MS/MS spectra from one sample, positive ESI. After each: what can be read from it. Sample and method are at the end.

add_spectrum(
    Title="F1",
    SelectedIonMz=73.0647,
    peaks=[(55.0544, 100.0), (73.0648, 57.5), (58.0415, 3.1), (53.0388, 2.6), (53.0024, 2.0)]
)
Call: Ion C4H9O+, likely [M+H]+ of C4H8O; structure open. Class: Organooxygen compounds. Retention 1022 s.
Peaks: 55.0544 = C4H7+ (H2O lost); 73.0648 = C4H9O+ precursor
Possible structures for C4H8O [M+H]+ (probability): 0.47 Butanone, CCC(C)=O; 0.11 2-methylpropanal, CC(C)C=O; 0.42 none of these

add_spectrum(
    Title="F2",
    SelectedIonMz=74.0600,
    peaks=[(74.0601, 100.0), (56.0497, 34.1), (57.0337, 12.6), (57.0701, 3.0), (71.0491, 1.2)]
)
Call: Ion C3H8NO+, likely [M+H]+ of C3H7NO; structure open. Retention 1023 s.
Peaks: 56.0497 = C3H6N+ (H2O lost); 57.0337 = C3H5O+ (NH3 lost); 74.0601 = C3H8NO+ precursor
Possible structures for C3H7NO [M+H]+ (probability): 0.32 Aminoacetone, CC(=O)CN; 0.68 none of these

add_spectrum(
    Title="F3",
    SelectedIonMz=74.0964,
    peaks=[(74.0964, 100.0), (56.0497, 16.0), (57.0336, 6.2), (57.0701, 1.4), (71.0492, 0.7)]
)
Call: Tentative composition C4H12N+. Retention 1023 s.

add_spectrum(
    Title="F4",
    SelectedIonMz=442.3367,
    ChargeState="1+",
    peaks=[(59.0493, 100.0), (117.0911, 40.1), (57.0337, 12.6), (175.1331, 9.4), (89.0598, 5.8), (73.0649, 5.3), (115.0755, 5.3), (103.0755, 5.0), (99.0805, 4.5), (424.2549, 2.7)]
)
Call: Likely PPG (7), CC(O)COC(C)COC(C)COC(C)COC(C)COC(C)COC(C)CO (C21H44O8, [M+NH4]+). Retention 1026 s.
Peaks: 57.0337 = C3H5O+; 59.0493 = C3H7O+; 73.0649 = C4H9O+; 89.0598 = C4H9O2+ (piece *COC(C)CO); 99.0805 = C6H11O+; 103.0755 = C5H11O2+ (piece *C(C)OCC(C)O); 115.0755 = C6H11O2+; 117.0911 = C6H13O2+; 175.1331 = C9H19O3+
Possible structures for C21H44O8 [M+NH4]+ (probability): 0.83 PPG (7), CC(O)COC(C)COC(C)COC(C)COC(C)COC(C)COC(C)CO; 0.03 CC(O)COCC(C)OCC(C)OCC(C)OCC(C)OCC(C)OCC(C)O; 0.14 none of these

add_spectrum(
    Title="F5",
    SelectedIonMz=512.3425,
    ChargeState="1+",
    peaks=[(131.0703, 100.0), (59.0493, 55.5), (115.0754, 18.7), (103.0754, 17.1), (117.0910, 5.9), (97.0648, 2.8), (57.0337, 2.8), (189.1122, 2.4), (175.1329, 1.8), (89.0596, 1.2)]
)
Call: Tentative composition C24H50NO10+. Retention 1028 s.
Peaks: 59.0493 = C3H7O+; 103.0754 = C5H11O2+; 115.0754 = C6H11O2+; 117.0910 = C6H13O2+; 131.0703 = C6H11O3+

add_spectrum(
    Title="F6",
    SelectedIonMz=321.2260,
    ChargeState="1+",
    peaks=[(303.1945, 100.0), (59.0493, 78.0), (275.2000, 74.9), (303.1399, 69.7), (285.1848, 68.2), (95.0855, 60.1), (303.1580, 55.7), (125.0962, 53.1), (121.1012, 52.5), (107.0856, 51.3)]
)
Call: Tentative composition C16H33O6+. This spectrum alone may not be enough to confirm it. Retention 1028 s.
Peaks: 59.0493 = C3H7O+; 95.0855 = C7H11+; 107.0856 = C8H11+; 121.1012 = C9H13+; 125.0962 = C8H13O+

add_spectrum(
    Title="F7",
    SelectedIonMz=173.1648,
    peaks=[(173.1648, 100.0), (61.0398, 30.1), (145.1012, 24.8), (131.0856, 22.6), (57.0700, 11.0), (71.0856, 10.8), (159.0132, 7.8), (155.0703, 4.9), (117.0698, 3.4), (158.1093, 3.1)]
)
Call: Ion C9H21N2O+, likely [M+H]+ of C9H20N2O; structure open. Retention 1030 s.

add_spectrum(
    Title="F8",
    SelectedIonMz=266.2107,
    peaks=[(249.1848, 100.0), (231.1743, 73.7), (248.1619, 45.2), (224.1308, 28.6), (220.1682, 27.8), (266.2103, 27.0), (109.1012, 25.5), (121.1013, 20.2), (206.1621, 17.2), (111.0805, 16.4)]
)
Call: Tentative composition C16H28NO2+. Retention 1030 s.
Peaks: 109.1012 = C8H13+; 111.0805 = C7H11O+; 121.1013 = C9H13+; 231.1743 = C16H23O+ (H2O + NH3 lost); 249.1848 = C16H25O2+ (NH3 lost); 266.2103 = C16H28NO2+ precursor

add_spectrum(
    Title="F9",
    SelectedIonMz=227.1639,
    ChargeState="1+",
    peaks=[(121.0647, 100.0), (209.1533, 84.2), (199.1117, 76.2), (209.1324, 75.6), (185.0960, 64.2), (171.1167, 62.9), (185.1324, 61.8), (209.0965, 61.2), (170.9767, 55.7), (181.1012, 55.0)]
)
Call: Ion C13H23O3+, likely [M+H]+ of C13H22O3; structure open. Retention 1031 s.
Peaks: 121.0647 = C8H9O+; 209.1533 = C13H21O2+ (H2O lost)
Possible structures for C13H22O3 [M+H]+ (probability): 0.10 Methyl dihydrojasmonate, CCCCCC1C(=O)CCC1CC(=O)OC; 0.90 none of these

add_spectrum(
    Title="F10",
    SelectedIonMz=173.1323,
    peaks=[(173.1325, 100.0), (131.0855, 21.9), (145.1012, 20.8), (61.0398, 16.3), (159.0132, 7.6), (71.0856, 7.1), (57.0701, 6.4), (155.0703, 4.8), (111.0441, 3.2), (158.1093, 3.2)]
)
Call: Tentative composition C13H17+. Retention 1031 s.
Peaks: 57.0701 = C4H9+; 71.0856 = C5H11+; 131.0855 = C10H11+ (C3H6 lost); 145.1012 = C11H13+ (C2H4 lost); 158.1093 = C12H14+•; 173.1325 = C13H17+ precursor
Possible structures (probability): 0.09 1,1,6-Trimethyl-1,2-dihydronaphthalene, Cc1ccc2c(c1)C=CCC2(C)C as [M+H]+; 0.04 4,6,7-trimethyl-1,2,3,4-tetrahydronaphthalen-1-ol, Cc1cc2c(cc1C)C(O)CCC2C as [M+H-H2O]+; 0.87 none of these

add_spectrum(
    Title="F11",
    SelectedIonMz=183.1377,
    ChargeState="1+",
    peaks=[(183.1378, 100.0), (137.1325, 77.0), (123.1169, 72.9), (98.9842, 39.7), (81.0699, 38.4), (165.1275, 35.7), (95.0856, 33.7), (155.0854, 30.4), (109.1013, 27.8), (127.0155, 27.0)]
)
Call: Ion C11H19O2+, likely [M+H]+ of C11H18O2; structure open. Retention 1033 s.
Peaks: 81.0699 = C6H9+; 95.0856 = C7H11+ (C4H8O2 lost); 109.1013 = C8H13+ (C3H6O2 lost); 123.1169 = C9H15+ (C2H4O2 lost); 137.1325 = C10H17+ (CH2O2 lost); 165.1275 = C11H17O+ (H2O lost); 183.1378 = C11H19O2+ precursor
Possible structures for C11H18O2 [M+H]+ (probability): 0.15 6-(3-hexenyl)tetrahydro-2H-pyran-2-one, CCC=CCCC1CCCC(=O)O1; 0.06 4-Hydroxy-4-methyl-7-decenoic acid gamma-lactone, CCC=CCCC1(C)CCC(=O)O1; 0.79 none of these

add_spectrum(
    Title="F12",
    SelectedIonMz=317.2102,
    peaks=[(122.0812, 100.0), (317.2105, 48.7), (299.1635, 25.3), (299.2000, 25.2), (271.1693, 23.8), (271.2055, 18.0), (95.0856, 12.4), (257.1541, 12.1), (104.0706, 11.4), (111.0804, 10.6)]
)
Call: Tentative composition C20H29O3+. Retention 1033 s.

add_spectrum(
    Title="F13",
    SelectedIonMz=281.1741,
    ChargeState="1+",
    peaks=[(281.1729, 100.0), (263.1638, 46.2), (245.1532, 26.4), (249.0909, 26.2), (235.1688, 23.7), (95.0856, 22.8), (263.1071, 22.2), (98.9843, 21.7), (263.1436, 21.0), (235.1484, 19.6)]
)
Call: Mass differences fit H2O to 263.1638, 2 H2O to 245.1532, CH2O2 to 235.1688. By mass alone: 95.0856 C7H11+. Formula: undetermined. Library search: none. Retention 1033 s.

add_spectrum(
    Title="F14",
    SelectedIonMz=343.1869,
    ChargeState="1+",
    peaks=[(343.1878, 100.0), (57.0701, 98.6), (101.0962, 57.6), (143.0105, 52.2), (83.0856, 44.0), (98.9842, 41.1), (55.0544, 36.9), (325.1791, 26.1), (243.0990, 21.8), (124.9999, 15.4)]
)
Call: Ion C14H32O7P+, likely [M+H]+ of C14H31O7P; structure open. Retention 1034 s.
Peaks: 55.0544 = C4H7+; 57.0701 = C4H9+; 83.0856 = C6H11+; 98.9842 = H4O4P+; 101.0962 = C6H13O+; 124.9999 = C2H6O4P+; 143.0105 = C2H8O5P+; 243.0990 = C8H20O6P+; 325.1791 = C14H30O6P+ (H2O lost); 343.1878 = C14H32O7P+ precursor
Possible structures for C14H31O7P [M+H]+ (probability): 0.19 bis(2-butoxyethyl) 2-hydroxyethyl phosphate, CCCCOCCOP(=O)(OCCO)OCCOCCCC; 0.05 CCCCOCCOCCOP(=O)(O)OCCOCCCC (in silico); 0.76 none of these

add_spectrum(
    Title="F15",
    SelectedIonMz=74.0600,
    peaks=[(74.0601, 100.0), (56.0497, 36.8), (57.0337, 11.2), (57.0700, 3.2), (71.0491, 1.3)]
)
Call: Ion C3H8NO+, likely [M+H]+ of C3H7NO; structure open. Retention 1034 s.
Peaks: 56.0497 = C3H6N+ (H2O lost); 57.0337 = C3H5O+ (NH3 lost); 74.0601 = C3H8NO+ precursor
Possible structures for C3H7NO [M+H]+ (probability): 0.32 Aminoacetone, CC(=O)CN; 0.68 none of these

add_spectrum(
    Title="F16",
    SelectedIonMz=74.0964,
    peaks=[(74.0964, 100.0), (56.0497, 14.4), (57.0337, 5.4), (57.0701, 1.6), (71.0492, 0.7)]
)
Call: Tentative composition C4H12N+. Retention 1034 s.

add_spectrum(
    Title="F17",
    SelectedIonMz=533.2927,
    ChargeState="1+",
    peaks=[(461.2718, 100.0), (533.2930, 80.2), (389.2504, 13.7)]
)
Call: Ion C24H46NaO11+, likely [M+Na]+ of C24H46O11; structure open. Retention 1036 s.
Peaks: 389.2504 = C18H38NaO7+; 461.2718 = C21H42NaO9+ (C3H4O2 lost); 533.2930 = C24H46NaO11+ precursor

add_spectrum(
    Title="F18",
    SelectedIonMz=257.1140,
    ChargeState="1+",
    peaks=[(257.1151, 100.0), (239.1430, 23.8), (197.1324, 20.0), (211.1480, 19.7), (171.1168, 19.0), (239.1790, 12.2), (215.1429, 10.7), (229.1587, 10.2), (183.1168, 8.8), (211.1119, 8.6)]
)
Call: Tentative composition C14H18NaO3+. Retention 1036 s.

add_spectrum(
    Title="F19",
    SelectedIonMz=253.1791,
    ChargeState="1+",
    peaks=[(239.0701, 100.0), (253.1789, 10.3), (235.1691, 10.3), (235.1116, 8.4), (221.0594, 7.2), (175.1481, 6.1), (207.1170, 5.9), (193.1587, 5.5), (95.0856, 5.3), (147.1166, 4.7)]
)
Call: Tentative composition C15H25O3+. Much of the strong signal is not assigned to this ion. Retention 1037 s.

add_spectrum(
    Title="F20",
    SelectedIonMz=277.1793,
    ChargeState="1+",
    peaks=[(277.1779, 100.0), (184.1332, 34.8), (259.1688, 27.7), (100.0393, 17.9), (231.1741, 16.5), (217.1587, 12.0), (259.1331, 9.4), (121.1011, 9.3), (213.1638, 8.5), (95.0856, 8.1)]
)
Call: Mass differences fit H2O to 259.1688, CH2O2 to 231.1741, C2H4O2 to 217.1587, CH2O2 + H2O to 213.1638. By mass alone: 121.1011 C9H13+, 95.0856 C7H11+. Formula: undetermined. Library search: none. Retention 1037 s.

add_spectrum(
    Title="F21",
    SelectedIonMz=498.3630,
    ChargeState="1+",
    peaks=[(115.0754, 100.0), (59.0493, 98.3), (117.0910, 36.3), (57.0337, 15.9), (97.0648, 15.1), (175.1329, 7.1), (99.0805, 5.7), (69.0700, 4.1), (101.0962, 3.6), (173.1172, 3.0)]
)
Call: Ion C24H52NO9+, likely [M+NH4]+ of C24H48O9; structure open. Class: Organooxygen compounds. Retention 1038 s.
Peaks: 57.0337 = C3H5O+; 59.0493 = C3H7O+; 69.0700 = C5H9+; 97.0648 = C6H9O+; 99.0805 = C6H11O+; 115.0754 = C6H11O2+; 117.0910 = C6H13O2+; 175.1329 = C9H19O3+

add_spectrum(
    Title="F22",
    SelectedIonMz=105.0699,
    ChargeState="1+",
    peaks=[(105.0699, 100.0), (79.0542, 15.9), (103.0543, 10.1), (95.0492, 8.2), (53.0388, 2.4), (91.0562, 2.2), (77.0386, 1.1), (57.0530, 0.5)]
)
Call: Composition C8H9+; not identified further. Retention 1038 s.

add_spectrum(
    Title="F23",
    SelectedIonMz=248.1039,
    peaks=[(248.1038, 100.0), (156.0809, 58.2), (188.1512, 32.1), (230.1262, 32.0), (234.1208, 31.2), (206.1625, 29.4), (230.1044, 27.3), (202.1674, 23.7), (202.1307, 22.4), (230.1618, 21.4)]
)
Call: Composition C15H15NNaO+; not identified further. Another ion of the same compound would help confirm this. Retention 1038 s.

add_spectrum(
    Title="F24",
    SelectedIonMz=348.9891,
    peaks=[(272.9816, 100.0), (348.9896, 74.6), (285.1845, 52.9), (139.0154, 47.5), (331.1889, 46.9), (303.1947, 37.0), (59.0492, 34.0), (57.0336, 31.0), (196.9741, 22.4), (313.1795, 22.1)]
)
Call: [M+Na]+ of C9H18Cl3O4P; probably Tris(1-chloro-2-propyl)phosphate, CC(CCl)OP(=O)(OC(C)CCl)OC(C)CCl or a near isomer. Retention 1044 s.

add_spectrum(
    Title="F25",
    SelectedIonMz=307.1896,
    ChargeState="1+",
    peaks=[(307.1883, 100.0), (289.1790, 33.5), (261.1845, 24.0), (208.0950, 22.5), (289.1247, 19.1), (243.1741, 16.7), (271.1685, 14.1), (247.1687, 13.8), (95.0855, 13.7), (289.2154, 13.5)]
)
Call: Mass differences fit H2O to 289.1790, 2 H2O to 271.1685, CH2O2 to 261.1845, CH2O2 + H2O to 243.1741. By mass alone: 95.0855 C7H11+. Formula: undetermined. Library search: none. Retention 1044 s.

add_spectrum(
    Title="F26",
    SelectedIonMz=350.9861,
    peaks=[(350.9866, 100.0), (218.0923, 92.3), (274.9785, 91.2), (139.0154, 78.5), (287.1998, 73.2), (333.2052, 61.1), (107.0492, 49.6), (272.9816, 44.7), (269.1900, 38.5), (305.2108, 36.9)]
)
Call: By mass alone: 107.0492 C7H7O+. Formula: undetermined. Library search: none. Retention 1045 s.

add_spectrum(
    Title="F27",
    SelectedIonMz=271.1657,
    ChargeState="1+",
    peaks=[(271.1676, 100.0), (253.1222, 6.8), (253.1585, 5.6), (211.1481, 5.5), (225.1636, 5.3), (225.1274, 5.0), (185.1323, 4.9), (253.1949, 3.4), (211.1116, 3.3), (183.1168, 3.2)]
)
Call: Tentative composition C16H24NaO2+. Another ion of the same compound would help confirm this. Retention 1045 s.
Peaks: 183.1168 = C14H15+ (C2H9NaO2 lost); 185.1323 = C14H17+ (C2H7NaO2 lost); 211.1481 = C16H19+ (H5NaO2 lost); 271.1676 = C16H24NaO2+ precursor

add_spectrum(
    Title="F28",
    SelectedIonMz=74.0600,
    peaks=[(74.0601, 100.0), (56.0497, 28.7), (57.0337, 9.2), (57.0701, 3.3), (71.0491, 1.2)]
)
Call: Ion C3H8NO+, likely [M+H]+ of C3H7NO; structure open. Retention 1045 s.
Peaks: 56.0497 = C3H6N+ (H2O lost); 57.0337 = C3H5O+ (NH3 lost); 74.0601 = C3H8NO+ precursor
Possible structures for C3H7NO [M+H]+ (probability): 0.32 Aminoacetone, CC(=O)CN; 0.68 none of these

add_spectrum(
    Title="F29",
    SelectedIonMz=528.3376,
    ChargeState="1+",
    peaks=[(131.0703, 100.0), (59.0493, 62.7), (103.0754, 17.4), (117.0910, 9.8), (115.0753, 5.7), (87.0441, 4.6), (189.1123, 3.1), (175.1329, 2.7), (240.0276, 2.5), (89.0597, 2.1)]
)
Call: Ion C24H50NO11+, likely [M+NH4]+ of C24H46O11; structure open. Retention 1045 s.
Peaks: 59.0493 = C3H7O+; 87.0441 = C4H7O2+; 103.0754 = C5H11O2+; 115.0753 = C6H11O2+; 117.0910 = C6H13O2+; 131.0703 = C6H11O3+

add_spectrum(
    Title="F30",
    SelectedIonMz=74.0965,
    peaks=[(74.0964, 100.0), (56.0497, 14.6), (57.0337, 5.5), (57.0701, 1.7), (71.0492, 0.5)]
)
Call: Tentative composition C4H12N+. Retention 1045 s.

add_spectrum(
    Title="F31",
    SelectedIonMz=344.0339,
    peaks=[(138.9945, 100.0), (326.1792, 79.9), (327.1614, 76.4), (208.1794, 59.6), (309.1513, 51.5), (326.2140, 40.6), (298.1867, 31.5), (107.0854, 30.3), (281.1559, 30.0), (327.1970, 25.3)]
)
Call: Tentative composition C9H22Cl3NO4P+. Another ion of the same compound would help confirm this. Retention 1046 s.

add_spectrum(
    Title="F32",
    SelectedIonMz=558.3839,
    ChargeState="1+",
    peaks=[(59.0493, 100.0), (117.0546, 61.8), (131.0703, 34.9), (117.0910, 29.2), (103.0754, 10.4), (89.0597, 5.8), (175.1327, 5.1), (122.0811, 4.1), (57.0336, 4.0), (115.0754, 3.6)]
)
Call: Ion C26H56NO11+, likely [M+NH4]+ of C26H52O11; structure open. Retention 1047 s.
Peaks: 57.0336 = C3H5O+; 59.0493 = C3H7O+; 89.0597 = C4H9O2+; 103.0754 = C5H11O2+; 117.0546 = C5H9O3+; 117.0910 = C6H13O2+; 131.0703 = C6H11O3+; 175.1327 = C9H19O3+
Possible structures for C26H52O11 [M+NH4]+ (probability): 0.11 CC(O)COC(C)COC(C)COC(C)COC(C)COC(C)COC(C)COC(C)COCC(=O)O (in silico); 0.03 CC(CO)OCC(C)OCC(C)OCC(C)OCC(C)OCC(C)OCC(C)OCC(C)OCC(=O)O (in silico); 0.86 none of these

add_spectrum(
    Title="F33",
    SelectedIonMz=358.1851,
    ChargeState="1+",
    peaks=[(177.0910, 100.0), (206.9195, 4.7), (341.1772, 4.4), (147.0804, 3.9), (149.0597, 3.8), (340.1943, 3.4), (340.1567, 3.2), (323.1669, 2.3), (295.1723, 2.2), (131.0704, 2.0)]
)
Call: Tentative composition C17H28NO7+. Retention 1048 s.
Peaks: 177.0910 = C11H13O2+

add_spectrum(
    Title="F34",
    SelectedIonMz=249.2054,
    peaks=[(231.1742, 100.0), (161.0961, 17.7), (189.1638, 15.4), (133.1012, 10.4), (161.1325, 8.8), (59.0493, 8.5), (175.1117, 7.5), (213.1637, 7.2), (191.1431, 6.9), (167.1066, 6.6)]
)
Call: By mass alone: 59.0493 C3H7O+. Formula: undetermined. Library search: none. Retention 1049 s.

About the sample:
Mass spectrometer: Q Exactive HF
Sample: setting: river, Luxembourg monitoring; method: LC-HRMS Q Exactive HF, positive mode; material: river surface water; extract: solid-phase extraction (HLB disk), acetonitrile/water 10:90
Dataset: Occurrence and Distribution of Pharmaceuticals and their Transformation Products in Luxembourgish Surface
